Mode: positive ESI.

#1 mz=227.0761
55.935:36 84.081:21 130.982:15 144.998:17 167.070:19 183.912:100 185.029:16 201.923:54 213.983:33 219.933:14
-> Formula: undetermined. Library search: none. The spectrum may be mixed. Observed at 3.5 min. Collision energy 40.

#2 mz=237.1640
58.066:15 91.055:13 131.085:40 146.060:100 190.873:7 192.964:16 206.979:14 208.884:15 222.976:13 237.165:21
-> Small ions: 131.085 C10H11+, 91.055 C7H7+, 58.066 C3H8N+. Formula: undetermined. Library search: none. The spectrum may be mixed. Observed at 3.5 min. Collision energy 40.

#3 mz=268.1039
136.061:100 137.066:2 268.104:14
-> Likely Adenosine, Nc1ncnc2c1ncn2C1OC(CO)C(O)C1O (C10H13N5O4, [M+H]+). (p = 0.75). Observed at 3.5 min. Collision energy 40.
Peaks:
- 136.061 C5H6N5+ protonated adenine
- 268.104 C10H14N5O4+ (precursor)
Structure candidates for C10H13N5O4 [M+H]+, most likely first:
- Adenosine, Nc1ncnc2c1ncn2C1OC(CO)C(O)C1O (0.75)
- none of these (0.25)

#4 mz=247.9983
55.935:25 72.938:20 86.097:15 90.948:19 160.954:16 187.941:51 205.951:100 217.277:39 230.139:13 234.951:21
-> Likely inorganic or metal-containing ion. (p = 0.80) The spectrum may be mixed. Observed at 3.5 min. Collision energy 40.

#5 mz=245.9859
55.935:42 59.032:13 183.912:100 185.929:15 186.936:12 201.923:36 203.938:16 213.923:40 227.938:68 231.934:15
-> Likely inorganic or metal-containing ion. (p = 0.80) The spectrum may be mixed. Observed at 3.5 min. Collision energy 40.

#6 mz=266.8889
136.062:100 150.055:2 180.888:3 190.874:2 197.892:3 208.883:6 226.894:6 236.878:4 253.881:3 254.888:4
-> Likely inorganic or metal-containing ion. (p = 0.80) The spectrum may be mixed. Observed at 3.5 min. Collision energy 40.

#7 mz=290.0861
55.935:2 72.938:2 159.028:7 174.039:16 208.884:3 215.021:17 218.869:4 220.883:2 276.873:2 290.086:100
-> Composition C10H13N5NaO4+; not identified further. This scan alone may not settle the call. Observed at 3.5 min. Collision energy 40.

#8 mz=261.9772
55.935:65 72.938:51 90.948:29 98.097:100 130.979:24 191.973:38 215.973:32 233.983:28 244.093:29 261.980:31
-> Likely inorganic or metal-containing ion. (p = 0.80). Observed at 3.5 min. Collision energy 40.

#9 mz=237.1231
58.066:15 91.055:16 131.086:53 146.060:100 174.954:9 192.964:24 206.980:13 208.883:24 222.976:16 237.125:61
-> Precursor loses C3H9NO2 to 146.060. Small ions: 131.086 C10H11+, 91.055 C7H7+, 58.066 C3H8N+. Often a marker: 91.055 (benzyl or tropylium); isomers are possible. Formula: undetermined. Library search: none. The spectrum may be mixed. Observed at 3.5 min. Collision energy 40.

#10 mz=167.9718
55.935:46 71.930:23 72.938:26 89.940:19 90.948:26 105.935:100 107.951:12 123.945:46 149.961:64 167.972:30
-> Likely inorganic or metal-containing ion. (p = 0.80). Observed at 3.6 min. Collision energy 40.

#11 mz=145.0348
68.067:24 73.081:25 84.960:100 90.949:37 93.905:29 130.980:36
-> Likely inorganic or metal-containing ion. This scan alone may not settle the call. (p = 0.78) The spectrum may be mixed. Observed at 3.6 min. Collision energy 40.

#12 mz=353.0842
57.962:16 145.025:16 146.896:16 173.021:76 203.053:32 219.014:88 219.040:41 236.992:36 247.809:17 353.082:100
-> Precursor loses C6H12O6 to 173.021. Formula: undetermined. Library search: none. The spectrum may be mixed. Observed at 3.6 min. Collision energy 40.

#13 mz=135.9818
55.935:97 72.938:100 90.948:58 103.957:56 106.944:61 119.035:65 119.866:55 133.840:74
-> Likely inorganic or metal-containing ion. (p = 0.80) The spectrum may be mixed. Observed at 3.6 min. Collision energy 40.

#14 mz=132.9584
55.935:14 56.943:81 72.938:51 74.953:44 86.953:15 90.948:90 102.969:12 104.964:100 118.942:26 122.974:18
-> Likely inorganic or metal-containing ion. (p = 0.80) The spectrum may be mixed. Observed at 3.6 min. Collision energy 40.

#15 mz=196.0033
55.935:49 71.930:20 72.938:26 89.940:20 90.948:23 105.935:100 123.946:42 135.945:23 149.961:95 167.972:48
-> Likely inorganic or metal-containing ion. (p = 0.80). Observed at 3.6 min. Collision energy 40.

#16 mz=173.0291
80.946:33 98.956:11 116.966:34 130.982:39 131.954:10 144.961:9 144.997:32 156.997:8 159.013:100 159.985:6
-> Likely magnesium adduct ion: MgC4H6N4ONa+. (p = 0.83) The spectrum may be mixed. Observed at 3.6 min. Collision energy 40.

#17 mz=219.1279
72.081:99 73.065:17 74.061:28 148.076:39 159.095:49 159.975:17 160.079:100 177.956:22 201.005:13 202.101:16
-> Ion formula probably C8H19N4OS+. The call may need more than this one scan. (p = 0.75) The spectrum may be mixed. Observed at 3.6 min. Collision energy 40.
Peaks:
- 72.081 C4H10N+
- 73.065 C4H9O+
- 74.061 C3H8NO+
- 159.095 C7H15N2S+ (loss of CH4N2O)
- 160.079 C7H14NOS+ (loss of CH5N3)
- 202.101 C8H16N3OS+ (loss of NH3)

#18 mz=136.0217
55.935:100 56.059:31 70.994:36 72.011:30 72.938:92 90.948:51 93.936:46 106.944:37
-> Likely inorganic or metal-containing ion. (p = 0.80) The spectrum may be mixed. Observed at 3.6 min. Collision energy 40.

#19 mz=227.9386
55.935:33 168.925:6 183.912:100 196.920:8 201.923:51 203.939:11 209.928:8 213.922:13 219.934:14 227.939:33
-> Likely inorganic or metal-containing ion. (p = 0.80). Observed at 3.6 min. Collision energy 40.

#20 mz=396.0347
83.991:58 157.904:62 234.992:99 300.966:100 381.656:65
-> Likely inorganic or metal-containing ion. This scan alone may not settle the call. (p = 0.78). Observed at 3.6 min. Collision energy 40.

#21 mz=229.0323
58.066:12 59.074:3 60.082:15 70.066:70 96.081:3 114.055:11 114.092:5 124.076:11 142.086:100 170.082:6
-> Formula: undetermined. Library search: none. The spectrum may be mixed. Observed at 3.6 min. Collision energy 40.

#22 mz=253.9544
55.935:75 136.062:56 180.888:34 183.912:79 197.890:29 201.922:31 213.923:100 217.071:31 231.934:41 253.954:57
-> Likely inorganic or metal-containing ion. (p = 0.80) The spectrum may be mixed. Observed at 3.6 min. Collision energy 40.

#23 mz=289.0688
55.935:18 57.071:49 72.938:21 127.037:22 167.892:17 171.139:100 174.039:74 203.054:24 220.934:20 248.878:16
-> Small ions: 57.071 C4H9+. Formula: undetermined. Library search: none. The spectrum may be mixed. Observed at 3.6 min. Collision energy 40.

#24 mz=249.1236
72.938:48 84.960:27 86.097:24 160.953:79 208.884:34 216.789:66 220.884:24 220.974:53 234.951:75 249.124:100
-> Likely inorganic or metal-containing ion. (p = 0.80) The spectrum may be mixed. Observed at 3.6 min. Collision energy 40.

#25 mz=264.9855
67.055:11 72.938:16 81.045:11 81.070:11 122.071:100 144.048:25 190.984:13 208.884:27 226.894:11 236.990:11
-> Small ions: 81.045 C4H5N2+. Formula: undetermined. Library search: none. The spectrum may be mixed. Observed at 3.6 min. Collision energy 40.

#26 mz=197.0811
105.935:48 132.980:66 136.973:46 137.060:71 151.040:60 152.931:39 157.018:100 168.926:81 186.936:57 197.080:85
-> Precursor loses C2H6O to 151.040, C2H4O2 to 137.060. Formula: undetermined. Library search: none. The spectrum may be mixed. Observed at 3.6 min. Collision energy 40.

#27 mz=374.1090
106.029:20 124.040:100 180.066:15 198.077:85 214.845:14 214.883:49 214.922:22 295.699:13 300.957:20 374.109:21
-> Precursor loses C6H8O6 to 198.077. Small ions: 124.040 C6H6NO2+. Formula: undetermined. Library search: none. Observed at 3.6 min. Collision energy 40.

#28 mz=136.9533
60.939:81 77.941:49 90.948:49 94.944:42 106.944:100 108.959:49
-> Likely inorganic or metal-containing ion. (p = 0.80) The spectrum may be mixed. Observed at 3.6 min. Collision energy 40.

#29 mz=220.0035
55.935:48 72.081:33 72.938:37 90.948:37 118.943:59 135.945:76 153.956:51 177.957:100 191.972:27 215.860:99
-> Likely inorganic or metal-containing ion. (p = 0.80) The spectrum may be mixed. Observed at 3.6 min. Collision energy 40.

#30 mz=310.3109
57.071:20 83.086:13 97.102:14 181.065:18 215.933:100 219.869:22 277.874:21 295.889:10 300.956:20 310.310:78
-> Small ions: 97.102 C7H13+, 83.086 C6H11+, 57.071 C4H9+. Formula: undetermined. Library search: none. The spectrum may be mixed. Observed at 3.6 min. Collision energy 40.

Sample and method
Organism: Triticum aestivum
MS platform: Thermo Q Exactive HF-X Orbitrap
This injection: strain: Zhoumai 22; method: positive polarity, C18; extract: 80% methanol; material: grain; cultivar: ZM22; sample source: wheat grains
Study: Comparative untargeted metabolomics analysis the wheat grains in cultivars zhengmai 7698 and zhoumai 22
